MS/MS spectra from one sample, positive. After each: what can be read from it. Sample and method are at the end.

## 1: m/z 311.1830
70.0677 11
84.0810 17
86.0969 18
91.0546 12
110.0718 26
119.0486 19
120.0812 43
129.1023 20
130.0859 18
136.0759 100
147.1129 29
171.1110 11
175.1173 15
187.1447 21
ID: By mass alone: 86.0969 C5H12N+, 84.0810 C5H10N+. Retention 155 s.

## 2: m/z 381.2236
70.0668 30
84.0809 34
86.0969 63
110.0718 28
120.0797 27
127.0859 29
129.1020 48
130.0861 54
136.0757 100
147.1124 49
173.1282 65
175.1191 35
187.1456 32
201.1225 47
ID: Ranked ion formulas (unconfirmed): C16H33N2O8+ (96% of fragment height). By mass alone: 86.0969 C5H12N+, 84.0809 C5H10N+, 70.0668 C4H8N+. Retention 155 s.

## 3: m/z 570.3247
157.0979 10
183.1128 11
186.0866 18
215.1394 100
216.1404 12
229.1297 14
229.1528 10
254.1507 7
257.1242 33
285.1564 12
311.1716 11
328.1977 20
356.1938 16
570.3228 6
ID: Likely formula C25H43N7O8 ([M+H]+, ion C25H44N7O8+). Retention 156 s.

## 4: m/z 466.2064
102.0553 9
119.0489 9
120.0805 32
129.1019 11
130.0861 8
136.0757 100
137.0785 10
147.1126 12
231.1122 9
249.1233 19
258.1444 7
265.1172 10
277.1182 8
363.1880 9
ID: By mass alone: 102.0553 C4H8NO2+. Retention 157 s.

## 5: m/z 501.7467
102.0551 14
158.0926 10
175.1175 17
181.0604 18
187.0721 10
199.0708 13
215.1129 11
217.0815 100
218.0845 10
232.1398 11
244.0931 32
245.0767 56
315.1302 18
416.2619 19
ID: By mass alone: 102.0551 C4H8NO2+. Retention 157 s.

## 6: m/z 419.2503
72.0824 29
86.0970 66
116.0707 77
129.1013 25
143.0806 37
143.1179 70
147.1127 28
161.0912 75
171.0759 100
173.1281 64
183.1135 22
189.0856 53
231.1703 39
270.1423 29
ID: [M+H]+ of C18H34N4O7; a weak lead is CC(C)CC(NC(=O)C(NC(=O)C(NC(=O)C(N)CO)C(C)O)C(C)C)C(=O)O or something close to it. Retention 157 s.
Possible structures for C18H34N4O7 [M+H]+ (probability): CC(C)CC(NC(=O)C(NC(=O)C(NC(=O)C(N)CO)C(C)O)C(C)C)C(=O)O (0.22); CCC(C)C(NC(=O)C(NC(=O)C(NC(=O)C(N)CO)C(C)O)C(C)C)C(=O)O (in silico) (0.04); other (0.74)

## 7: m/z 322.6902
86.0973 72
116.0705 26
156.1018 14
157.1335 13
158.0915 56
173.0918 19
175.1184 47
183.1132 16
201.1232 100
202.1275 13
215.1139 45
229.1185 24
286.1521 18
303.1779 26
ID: By mass alone: 116.0705 C5H10NO2+, 86.0973 C5H12N+. Retention 158 s.

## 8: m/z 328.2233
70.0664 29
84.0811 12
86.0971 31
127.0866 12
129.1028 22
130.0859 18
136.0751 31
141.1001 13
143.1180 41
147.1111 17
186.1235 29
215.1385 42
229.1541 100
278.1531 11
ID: [M+H]+ of C16H29N3O4; a weak lead is CCC(C)C(NC(=O)C1CCCN1C(=O)C(N)C(C)C)C(=O)O or something close to it. Retention 159 s.
Possible structures for C16H29N3O4 [M+H]+ (probability): CCC(C)C(NC(=O)C1CCCN1C(=O)C(N)C(C)C)C(=O)O (0.32); Diprotin B, CC(C)CC(NC(=O)C1CCCN1C(=O)C(N)C(C)C)C(=O)O (0.21); Ile-Pro-Val, CCC(C)C(N)C(=O)N1CCCC1C(=O)NC(C(=O)O)C(C)C (0.04); other (0.43)

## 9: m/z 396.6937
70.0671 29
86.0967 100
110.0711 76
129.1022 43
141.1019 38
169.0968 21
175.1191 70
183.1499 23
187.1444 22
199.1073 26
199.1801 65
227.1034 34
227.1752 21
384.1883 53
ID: By mass alone: 86.0967 C5H12N+. Retention 160 s.

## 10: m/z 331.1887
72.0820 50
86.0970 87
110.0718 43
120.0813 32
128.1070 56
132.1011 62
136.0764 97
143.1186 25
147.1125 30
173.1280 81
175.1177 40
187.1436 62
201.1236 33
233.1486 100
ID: Ranked ion formulas (unconfirmed): C15H27N2O6+ (88% of fragment height). Neutral losses: C8H13NO5 to 128.1070. By mass alone: 86.0970 C5H12N+, 72.0820 C4H10N+. Retention 161 s.

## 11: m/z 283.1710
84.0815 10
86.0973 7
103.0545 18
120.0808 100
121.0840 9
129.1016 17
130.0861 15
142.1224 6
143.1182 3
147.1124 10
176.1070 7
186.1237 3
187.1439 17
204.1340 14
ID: By mass alone: 86.0973 C5H12N+, 84.0815 C5H10N+. Retention 162 s.

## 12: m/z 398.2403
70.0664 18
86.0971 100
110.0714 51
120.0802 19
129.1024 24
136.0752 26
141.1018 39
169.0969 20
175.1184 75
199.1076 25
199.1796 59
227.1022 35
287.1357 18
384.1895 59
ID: By mass alone: 86.0971 C5H12N+, 70.0664 C4H8N+. Retention 162 s.

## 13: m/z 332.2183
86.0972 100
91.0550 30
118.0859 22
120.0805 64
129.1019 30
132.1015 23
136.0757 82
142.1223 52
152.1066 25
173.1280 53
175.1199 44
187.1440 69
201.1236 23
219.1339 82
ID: Best ion formula, uncertain: C15H30N3O5+. Retention 162 s.
Possible structures for C15H29N3O5 [M+H]+ (probability): CCC(C)C(N)C(=O)NC(CCO)C(=O)NC(C(=O)O)C(C)C (in silico) (0.05); Leu-Thr-Val, CC(C)CC(N)C(=O)NC(C(=O)NC(C(=O)O)C(C)C)C(C)O (0.04); Ser-Ile-Ile, CCC(C)C(NC(=O)C(NC(=O)C(N)CO)C(C)CC)C(=O)O (0.03); Ile-Thr-Val, CCC(C)C(N)C(=O)NC(C(=O)NC(C(=O)O)C(C)C)C(C)O (0.03); other (0.85)

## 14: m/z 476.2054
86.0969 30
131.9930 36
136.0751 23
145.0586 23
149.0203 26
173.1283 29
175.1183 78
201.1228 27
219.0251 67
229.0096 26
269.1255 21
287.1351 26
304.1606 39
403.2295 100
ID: By mass alone: 86.0969 C5H12N+. Retention 162 s.

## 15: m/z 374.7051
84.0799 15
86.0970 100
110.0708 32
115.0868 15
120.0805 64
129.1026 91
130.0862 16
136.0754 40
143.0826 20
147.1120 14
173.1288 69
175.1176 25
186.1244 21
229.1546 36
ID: By mass alone: 115.0868 C5H11N2O+, 86.0970 C5H12N+, 84.0799 C5H10N+. Retention 163 s.

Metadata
Species: Mus musculus
Instrument: impact
Preparation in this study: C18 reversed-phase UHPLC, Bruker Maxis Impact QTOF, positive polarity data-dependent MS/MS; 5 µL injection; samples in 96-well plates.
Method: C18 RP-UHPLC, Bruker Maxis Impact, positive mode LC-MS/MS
